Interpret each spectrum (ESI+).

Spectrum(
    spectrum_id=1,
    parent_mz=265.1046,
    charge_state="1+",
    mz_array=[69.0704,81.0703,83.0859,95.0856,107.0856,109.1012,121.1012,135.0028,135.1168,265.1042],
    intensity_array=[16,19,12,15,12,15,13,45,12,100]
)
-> Best ion formula, uncertain: C12H18NaO5+. This ion alone may not settle the call. Eluted at 217 s.
Peaks: m/z 69.0704 C5H9+; m/z 81.0703 C6H9+; m/z 83.0859 C6H11+; m/z 95.0856 C7H11+; m/z 107.0856 C8H11+; m/z 109.1012 C8H13+; m/z 121.1012 C9H13+; m/z 135.1168 C10H15+; m/z 265.1042 C12H18NaO5+ (precursor)

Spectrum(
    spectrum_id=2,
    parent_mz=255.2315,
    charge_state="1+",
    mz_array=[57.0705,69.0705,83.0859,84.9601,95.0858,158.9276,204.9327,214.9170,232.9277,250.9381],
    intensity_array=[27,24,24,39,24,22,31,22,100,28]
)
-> The ion is C16H31O2+. Much of the strong signal is not assigned to this ion. Eluted at 218 s.

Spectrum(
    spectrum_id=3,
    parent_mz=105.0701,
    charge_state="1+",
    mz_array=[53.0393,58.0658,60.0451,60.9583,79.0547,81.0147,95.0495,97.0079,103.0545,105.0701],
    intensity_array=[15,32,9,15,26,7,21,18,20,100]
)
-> Small ions: 103.0545 C8H7+, 79.0547 C6H7+. Eluted at 216 s.

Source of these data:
Instrument: Q Exactive
Sample: method: C18 positive ESI Q Exactive Plus; run type: standard
Data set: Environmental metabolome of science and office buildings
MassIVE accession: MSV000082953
